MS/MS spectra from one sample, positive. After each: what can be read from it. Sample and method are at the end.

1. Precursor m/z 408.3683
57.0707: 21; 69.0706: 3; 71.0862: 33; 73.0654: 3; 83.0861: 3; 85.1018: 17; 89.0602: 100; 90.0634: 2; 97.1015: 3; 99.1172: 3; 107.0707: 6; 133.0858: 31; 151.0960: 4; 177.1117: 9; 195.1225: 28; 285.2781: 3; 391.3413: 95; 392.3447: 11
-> Tentatively 2-[2-[2-(2-tetradecoxyethoxy)ethoxy]ethoxy]ethanol, CCCCCCCCCCCCCCOCCOCCOCCOCCO or a related isomer (C22H46O5, [M+NH4]+). Likely class: Organooxygen compounds. Observed at 3.6 min.
Assigned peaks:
  195.1225 C8H19O5+
  151.0960 C6H15O4+
  107.0707 C4H11O3+
  85.1018 C6H13+
  71.0862 C5H11+
  57.0707 C4H9+
Chance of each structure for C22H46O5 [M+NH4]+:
  2-[2-[2-(2-tetradecoxyethoxy)ethoxy]ethoxy]ethanol, CCCCCCCCCCCCCCOCCOCCOCCOCCO 0.40
  other 0.60

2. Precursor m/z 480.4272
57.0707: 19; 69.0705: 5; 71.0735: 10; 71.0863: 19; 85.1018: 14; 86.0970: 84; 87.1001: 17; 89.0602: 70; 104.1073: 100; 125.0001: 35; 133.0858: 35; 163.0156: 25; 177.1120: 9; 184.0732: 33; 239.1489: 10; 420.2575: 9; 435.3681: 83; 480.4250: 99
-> Small ions: 104.1073 C5H14NO+, 89.0602 C4H9O2+, 86.0970 C5H12N+, 85.1018 C6H13+, 69.0705 C5H9+. Commonly read as 104.1073 (choline), 89.0602 (polyethylene glycol unit), though other structures fit. Observed at 3.6 min.

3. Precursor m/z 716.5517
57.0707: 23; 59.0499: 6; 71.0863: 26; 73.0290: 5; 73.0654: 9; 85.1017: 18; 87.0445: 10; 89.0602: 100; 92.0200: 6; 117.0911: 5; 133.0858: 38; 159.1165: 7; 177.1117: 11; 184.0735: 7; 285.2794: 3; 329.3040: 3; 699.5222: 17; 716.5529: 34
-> Tentatively CCCCCCCCCCCCCCOCCOCCOCCOCCOCCOCCOCCOCCOCCOCCOCCO or a related isomer (C36H74O12, [M+NH4]+). Likely class: Organooxygen compounds. Observed at 3.6 min.
Assigned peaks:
  716.5529 C36H78NO12+ precursor
  177.1117 C8H17O4+
  159.1165 C12H15+
  133.0858 C6H13O3+
  117.0911 C6H13O2+
  89.0602 C4H9O2+
  87.0445 C4H7O2+
  85.1017 C6H13+
  73.0654 C4H9O+
  73.0290 C3H5O2+
  71.0863 C5H11+
  59.0499 C3H7O+
  57.0707 C4H9+
Chance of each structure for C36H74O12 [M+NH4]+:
  CCCCCCCCCCCCCCOCCOCCOCCOCCOCCOCCOCCOCCOCCOCCOCCO 0.55
  other 0.45

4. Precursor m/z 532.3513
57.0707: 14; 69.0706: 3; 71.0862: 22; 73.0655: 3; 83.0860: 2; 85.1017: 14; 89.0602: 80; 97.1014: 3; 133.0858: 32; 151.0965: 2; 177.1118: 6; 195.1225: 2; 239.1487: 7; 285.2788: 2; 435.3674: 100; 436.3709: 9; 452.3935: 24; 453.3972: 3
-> Ion formula C24H54NO9S+; adduct and structure open. Likely class: Organic sulfuric acids and derivatives. Observed at 3.6 min.
Assigned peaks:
  239.1487 C10H23O6+
  177.1118 C8H17O4+
  133.0858 C6H13O3+
  89.0602 C4H9O2+
  85.1017 C6H13+
  71.0862 C5H11+
  57.0707 C4H9+

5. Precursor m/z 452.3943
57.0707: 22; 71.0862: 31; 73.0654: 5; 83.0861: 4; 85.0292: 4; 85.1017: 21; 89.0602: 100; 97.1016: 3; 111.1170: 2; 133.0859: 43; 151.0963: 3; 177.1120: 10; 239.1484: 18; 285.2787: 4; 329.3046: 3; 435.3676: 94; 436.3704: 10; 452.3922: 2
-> Tentatively CCCCCCCCCCCCCCOCCOCCOCCOCCOCCO or a related isomer (C24H50O6, [M+NH4]+). Likely class: Organooxygen compounds. Observed at 3.6 min.
Assigned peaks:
  452.3922 C24H54NO6+ precursor
  85.1017 C6H13+
  73.0654 C4H9O+
  71.0862 C5H11+
  57.0707 C4H9+
Chance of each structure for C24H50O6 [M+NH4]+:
  CCCCCCCCCCCCCCOCCOCCOCCOCCOCCO 0.33
  other 0.67

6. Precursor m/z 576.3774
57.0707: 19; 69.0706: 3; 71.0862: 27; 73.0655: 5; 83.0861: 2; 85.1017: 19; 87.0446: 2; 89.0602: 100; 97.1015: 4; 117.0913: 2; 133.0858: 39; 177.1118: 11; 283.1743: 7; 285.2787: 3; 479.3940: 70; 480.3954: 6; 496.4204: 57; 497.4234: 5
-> Tentatively CCCCCCCCCCCCCCOCCOCCOCCOCCOCCOCCOS(=O)(=O)O or a related isomer (C26H54O10S, [M+NH4]+). Likely class: Organic sulfuric acids and derivatives. Observed at 3.6 min.
Assigned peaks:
  479.3940 C26H55O7+ (loss of H3NO3S)
  283.1743 C16H27O2S+
  177.1118 C8H17O4+
  133.0858 C6H13O3+
  89.0602 C4H9O2+
  85.1017 C6H13+
  73.0655 C4H9O+
  71.0862 C5H11+
  57.0707 C4H9+
Chance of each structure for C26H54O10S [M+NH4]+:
  CCCCCCCCCCCCCCOCCOCCOCCOCCOCCOCCOS(=O)(=O)O 0.52
  other 0.48

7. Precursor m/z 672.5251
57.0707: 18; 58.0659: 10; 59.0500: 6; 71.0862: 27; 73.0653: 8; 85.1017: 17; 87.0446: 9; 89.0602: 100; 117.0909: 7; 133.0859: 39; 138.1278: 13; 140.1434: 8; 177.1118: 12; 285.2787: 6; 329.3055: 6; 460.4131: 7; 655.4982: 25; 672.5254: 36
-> Tentatively CCCCCCCCCCCCCCOCCOCCOCCOCCOCCOCCOCCOCCOCCOCCO or a related isomer (C34H70O11, [M+NH4]+). Likely class: Organooxygen compounds. Observed at 3.6 min.
Assigned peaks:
  672.5254 C34H74NO11+ precursor
  329.3055 C20H41O3+
  285.2787 C18H37O2+
  177.1118 C8H17O4+
  133.0859 C6H13O3+
  117.0909 C6H13O2+
  89.0602 C4H9O2+
  87.0446 C4H7O2+
  85.1017 C6H13+
  73.0653 C4H9O+
  71.0862 C5H11+
  59.0500 C3H7O+
  57.0707 C4H9+
Chance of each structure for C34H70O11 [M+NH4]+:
  CCCCCCCCCCCCCCOCCOCCOCCOCCOCCOCCOCCOCCOCCOCCO 0.34
  other 0.66

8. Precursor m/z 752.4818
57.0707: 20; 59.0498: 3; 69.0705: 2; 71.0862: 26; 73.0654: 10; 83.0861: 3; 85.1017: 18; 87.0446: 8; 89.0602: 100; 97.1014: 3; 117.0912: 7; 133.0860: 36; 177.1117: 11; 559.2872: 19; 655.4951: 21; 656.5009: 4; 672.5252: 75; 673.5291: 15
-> Tentatively CCCCCCCCCCCCCCOCCOCCOCCOCCOCCOCCOCCOCCOCCOCCOS(=O)(=O)O or a related isomer (C34H70O14S, [M+NH4]+). Observed at 3.6 min.
Assigned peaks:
  177.1117 C8H17O4+
  133.0860 C6H13O3+
  117.0912 C6H13O2+
  89.0602 C4H9O2+
  87.0446 C4H7O2+
  85.1017 C6H13+
  73.0654 C4H9O+
  71.0862 C5H11+
  57.0707 C4H9+
Chance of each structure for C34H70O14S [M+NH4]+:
  CCCCCCCCCCCCCCOCCOCCOCCOCCOCCOCCOCCOCCOCCOCCOS(=O)(=O)O 0.60
  other 0.40

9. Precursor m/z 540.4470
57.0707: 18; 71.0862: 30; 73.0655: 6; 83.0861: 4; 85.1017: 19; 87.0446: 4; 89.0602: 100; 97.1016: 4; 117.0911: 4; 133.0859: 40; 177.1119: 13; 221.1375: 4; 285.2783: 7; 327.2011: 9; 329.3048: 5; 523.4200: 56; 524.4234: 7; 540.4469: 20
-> Tentatively CCCCCCCCCCCCCCOCCOCCOCCOCCOCCOCCOCCO or a related isomer (C28H58O8, [M+NH4]+). Likely class: Organooxygen compounds. Observed at 3.6 min.
Assigned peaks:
  540.4469 C28H62NO8+ precursor
  85.1017 C6H13+
  73.0655 C4H9O+
  71.0862 C5H11+
  57.0707 C4H9+
Chance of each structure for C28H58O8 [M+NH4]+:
  CCCCCCCCCCCCCCOCCOCCOCCOCCOCCOCCOCCO 0.32
  other 0.68

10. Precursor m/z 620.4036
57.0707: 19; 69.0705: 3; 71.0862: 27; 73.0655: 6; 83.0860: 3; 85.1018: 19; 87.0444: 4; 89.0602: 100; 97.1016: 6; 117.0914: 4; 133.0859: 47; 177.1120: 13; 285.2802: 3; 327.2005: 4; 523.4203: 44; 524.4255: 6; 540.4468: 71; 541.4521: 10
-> [M+NH4]+ of C28H58O11S; probably CCCCCCCCCCCCCCOCCOCCOCCOCCOCCOCCOCCOS(=O)(=O)O or a near isomer. Likely class: Organic sulfuric acids and derivatives. Observed at 3.6 min.
Assigned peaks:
  523.4203 C28H59O8+ (loss of H3NO3S)
  177.1120 C8H17O4+
  133.0859 C6H13O3+
  117.0914 C6H13O2+
  97.1016 C7H13+
  89.0602 C4H9O2+
  85.1018 C6H13+
  73.0655 C4H9O+
  71.0862 C5H11+
  57.0707 C4H9+
Chance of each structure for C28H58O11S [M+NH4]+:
  CCCCCCCCCCCCCCOCCOCCOCCOCCOCCOCCOCCOS(=O)(=O)O 0.70
  other 0.30

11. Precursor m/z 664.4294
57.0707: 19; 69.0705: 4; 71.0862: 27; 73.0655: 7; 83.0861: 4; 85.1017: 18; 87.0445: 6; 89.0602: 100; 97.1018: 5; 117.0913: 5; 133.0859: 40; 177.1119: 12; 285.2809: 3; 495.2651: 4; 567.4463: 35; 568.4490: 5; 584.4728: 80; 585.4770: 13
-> Tentatively CCCCCCCCCCCCCCOCCOCCOCCOCCOCCOCCOCCOCCOS(=O)(=O)O or a related isomer (C30H62O12S, [M+NH4]+). Likely class: Organic sulfuric acids and derivatives. Observed at 3.6 min.
Assigned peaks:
  177.1119 C8H17O4+
  133.0859 C6H13O3+
  117.0913 C6H13O2+
  97.1018 C7H13+
  89.0602 C4H9O2+
  87.0445 C4H7O2+
  85.1017 C6H13+
  73.0655 C4H9O+
  71.0862 C5H11+
  57.0707 C4H9+
Chance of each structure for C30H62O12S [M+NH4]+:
  CCCCCCCCCCCCCCOCCOCCOCCOCCOCCOCCOCCOCCOS(=O)(=O)O 0.67
  other 0.33

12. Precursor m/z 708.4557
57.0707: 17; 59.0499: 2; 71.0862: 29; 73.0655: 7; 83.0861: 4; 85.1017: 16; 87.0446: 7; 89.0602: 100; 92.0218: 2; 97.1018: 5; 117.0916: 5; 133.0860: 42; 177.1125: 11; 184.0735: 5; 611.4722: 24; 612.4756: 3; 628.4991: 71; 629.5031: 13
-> Tentatively CCCCCCCCCCCCCCOCCOCCOCCOCCOCCOCCOCCOCCOCCOS(=O)(=O)O or a related isomer (C32H66O13S, [M+NH4]+). Likely class: Organic sulfuric acids and derivatives. Observed at 3.6 min.
Assigned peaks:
  177.1125 C8H17O4+
  133.0860 C6H13O3+
  117.0916 C6H13O2+
  97.1018 C7H13+
  89.0602 C4H9O2+
  87.0446 C4H7O2+
  85.1017 C6H13+
  73.0655 C4H9O+
  71.0862 C5H11+
  57.0707 C4H9+
Chance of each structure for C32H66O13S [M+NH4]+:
  CCCCCCCCCCCCCCOCCOCCOCCOCCOCCOCCOCCOCCOCCOS(=O)(=O)O 0.51
  other 0.49

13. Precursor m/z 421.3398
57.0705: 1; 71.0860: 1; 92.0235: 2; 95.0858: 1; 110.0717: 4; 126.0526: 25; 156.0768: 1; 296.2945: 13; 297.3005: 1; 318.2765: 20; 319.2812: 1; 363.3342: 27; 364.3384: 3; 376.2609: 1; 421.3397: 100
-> Ion formula C23H46N2NaO3+; adduct and structure open. Observed at 3.8 min.

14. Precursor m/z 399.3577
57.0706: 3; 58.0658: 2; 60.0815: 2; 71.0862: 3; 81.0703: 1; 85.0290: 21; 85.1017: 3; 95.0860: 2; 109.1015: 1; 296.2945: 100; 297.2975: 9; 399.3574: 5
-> Ion formula C23H47N2O3+; adduct and structure open. Observed at 3.8 min.

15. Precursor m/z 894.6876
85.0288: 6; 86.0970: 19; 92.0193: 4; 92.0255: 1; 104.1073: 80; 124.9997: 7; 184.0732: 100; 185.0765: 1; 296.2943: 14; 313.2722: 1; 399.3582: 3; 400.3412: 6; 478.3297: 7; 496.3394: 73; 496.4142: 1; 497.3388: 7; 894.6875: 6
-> Small ions: 104.1073 C5H14NO+, 86.0970 C5H12N+, 85.0288 C4H5O2+. Commonly read as 104.1073 (choline), though other structures fit. Observed at 3.8 min.

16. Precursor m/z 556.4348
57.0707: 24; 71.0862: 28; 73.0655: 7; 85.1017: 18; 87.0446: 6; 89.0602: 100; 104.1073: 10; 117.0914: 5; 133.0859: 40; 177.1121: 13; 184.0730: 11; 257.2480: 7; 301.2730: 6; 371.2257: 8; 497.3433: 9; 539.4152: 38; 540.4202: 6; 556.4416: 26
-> Small ions: 133.0859 C6H13O3+, 104.1073 C5H14NO+, 89.0602 C4H9O2+, 87.0446 C4H7O2+, 85.1017 C6H13+, 73.0655 C4H9O+, 71.0862 C5H11+. Commonly read as 133.0859 (polyethylene glycol unit), 89.0602 (polyethylene glycol unit), though other structures fit. Observed at 3.9 min.

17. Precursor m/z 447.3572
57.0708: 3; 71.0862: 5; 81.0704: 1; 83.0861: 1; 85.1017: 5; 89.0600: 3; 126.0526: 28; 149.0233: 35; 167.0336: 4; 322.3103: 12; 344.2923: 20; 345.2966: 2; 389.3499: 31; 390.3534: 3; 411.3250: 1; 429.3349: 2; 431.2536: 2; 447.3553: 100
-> C25H48N2NaO3+; most likely C25H48N2O3 as [M+Na]+. No structure assigned. Observed at 4.0 min.

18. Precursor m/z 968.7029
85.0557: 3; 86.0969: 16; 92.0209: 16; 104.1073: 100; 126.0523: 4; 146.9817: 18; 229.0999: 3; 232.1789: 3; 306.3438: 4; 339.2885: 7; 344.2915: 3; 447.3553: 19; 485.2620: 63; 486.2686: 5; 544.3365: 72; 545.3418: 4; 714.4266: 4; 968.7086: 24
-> Small ions: 104.1073 C5H14NO+, 86.0969 C5H12N+. Commonly read as 104.1073 (choline), 86.0969 (leucine or isoleucine immonium), though other structures fit. Observed at 4.1 min.

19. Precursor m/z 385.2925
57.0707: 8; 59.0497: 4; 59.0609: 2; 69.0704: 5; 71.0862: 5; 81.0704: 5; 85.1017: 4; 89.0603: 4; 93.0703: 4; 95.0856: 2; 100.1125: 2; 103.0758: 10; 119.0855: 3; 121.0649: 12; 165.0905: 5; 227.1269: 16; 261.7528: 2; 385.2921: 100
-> [M+Na]+ of C20H42O5; probably 3,6,9,12-Tetraoxatetracosan-1-ol, CCCCCCCCCCCCOCCOCCOCCOCCO or a near isomer. Likely class: Organooxygen compounds. Another ion of the same compound would help confirm this. Observed at 4.3 min.
Assigned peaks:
  385.2921 C20H42NaO5+ precursor
  227.1269 C10H20NaO4+
  121.0649 C8H9O+
  119.0855 C9H11+
  103.0758 C5H11O2+
  95.0856 C7H11+
  93.0703 C7H9+
  85.1017 C6H13+
  81.0704 C6H9+
  71.0862 C5H11+
  69.0704 C5H9+
  59.0497 C3H7O+
  57.0707 C4H9+

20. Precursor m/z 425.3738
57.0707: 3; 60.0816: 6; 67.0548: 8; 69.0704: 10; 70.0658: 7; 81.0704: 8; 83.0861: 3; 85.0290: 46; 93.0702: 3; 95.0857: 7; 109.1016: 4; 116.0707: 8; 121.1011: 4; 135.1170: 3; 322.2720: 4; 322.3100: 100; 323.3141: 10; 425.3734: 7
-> Small ions: 116.0707 C5H10NO2+, 95.0857 C7H11+, 85.0290 C4H5O2+, 81.0704 C6H9+, 70.0658 C4H8N+, 69.0704 C5H9+, 67.0548 C5H7+. Commonly read as 85.0290 (the acylcarnitine marker), though other structures fit. Observed at 4.3 min.

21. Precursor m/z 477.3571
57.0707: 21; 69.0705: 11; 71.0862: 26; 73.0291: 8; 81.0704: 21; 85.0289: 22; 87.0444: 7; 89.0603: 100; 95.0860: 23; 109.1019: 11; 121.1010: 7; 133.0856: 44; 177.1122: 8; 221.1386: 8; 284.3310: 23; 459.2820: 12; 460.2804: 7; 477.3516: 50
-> Small ions: 109.1019 C8H13+, 95.0860 C7H11+, 89.0603 C4H9O2+, 87.0444 C4H7O2+, 85.0289 C4H5O2+, 81.0704 C6H9+, 73.0291 C3H5O2+, 71.0862 C5H11+, 69.0705 C5H9+. Commonly read as 89.0603 (polyethylene glycol unit), though other structures fit. Observed at 4.4 min.

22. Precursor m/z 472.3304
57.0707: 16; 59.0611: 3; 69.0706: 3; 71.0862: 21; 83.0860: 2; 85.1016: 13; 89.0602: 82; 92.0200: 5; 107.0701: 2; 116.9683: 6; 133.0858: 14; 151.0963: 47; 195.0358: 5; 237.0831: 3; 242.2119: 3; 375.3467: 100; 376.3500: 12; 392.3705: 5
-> Ion formula C22H50NO7S+; adduct and structure open. Likely class: Organic sulfuric acids and derivatives. Observed at 4.5 min.
Assigned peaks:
  151.0963 C6H15O4+
  133.0858 C6H13O3+
  89.0602 C4H9O2+
  85.1016 C6H13+
  71.0862 C5H11+
  57.0707 C4H9+

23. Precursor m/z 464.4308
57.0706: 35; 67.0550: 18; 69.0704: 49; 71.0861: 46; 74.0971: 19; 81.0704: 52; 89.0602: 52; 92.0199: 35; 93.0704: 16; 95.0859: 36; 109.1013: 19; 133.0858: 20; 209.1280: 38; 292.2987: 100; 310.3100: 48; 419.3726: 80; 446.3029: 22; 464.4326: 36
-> Small ions: 133.0858 C6H13O3+, 109.1013 C8H13+, 95.0859 C7H11+, 93.0704 C7H9+, 89.0602 C4H9O2+, 81.0704 C6H9+, 74.0971 C4H12N+, 71.0861 C5H11+, 69.0704 C5H9+, 67.0550 C5H7+, 57.0706 C4H9+. Commonly read as 133.0858 (polyethylene glycol unit), 89.0602 (polyethylene glycol unit), though other structures fit. Observed at 4.6 min.

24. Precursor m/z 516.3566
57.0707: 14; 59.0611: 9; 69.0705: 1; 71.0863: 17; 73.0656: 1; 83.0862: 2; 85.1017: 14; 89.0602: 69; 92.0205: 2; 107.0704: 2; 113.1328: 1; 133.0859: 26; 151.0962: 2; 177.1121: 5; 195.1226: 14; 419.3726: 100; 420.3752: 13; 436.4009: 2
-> Ion formula C24H54NO8S+; adduct and structure open. Likely class: Organic sulfuric acids and derivatives. Observed at 4.6 min.
Assigned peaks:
  195.1226 C8H19O5+
  177.1121 C8H17O4+
  133.0859 C6H13O3+
  89.0602 C4H9O2+
  85.1017 C6H13+
  71.0863 C5H11+
  57.0707 C4H9+

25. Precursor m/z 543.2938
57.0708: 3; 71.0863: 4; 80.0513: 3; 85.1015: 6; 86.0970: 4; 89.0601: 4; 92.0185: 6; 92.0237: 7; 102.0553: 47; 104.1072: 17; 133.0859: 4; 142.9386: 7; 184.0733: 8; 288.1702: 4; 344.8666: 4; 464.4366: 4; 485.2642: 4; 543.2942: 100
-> Small ions: 133.0859 C6H13O3+, 104.1072 C5H14NO+, 102.0553 C4H8NO2+, 89.0601 C4H9O2+, 86.0970 C5H12N+, 85.1015 C6H13+, 71.0863 C5H11+. Commonly read as 104.1072 (choline), though other structures fit. Observed at 4.6 min.

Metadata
Organism: Homo sapiens
MS platform: Q-Exactive MS
Study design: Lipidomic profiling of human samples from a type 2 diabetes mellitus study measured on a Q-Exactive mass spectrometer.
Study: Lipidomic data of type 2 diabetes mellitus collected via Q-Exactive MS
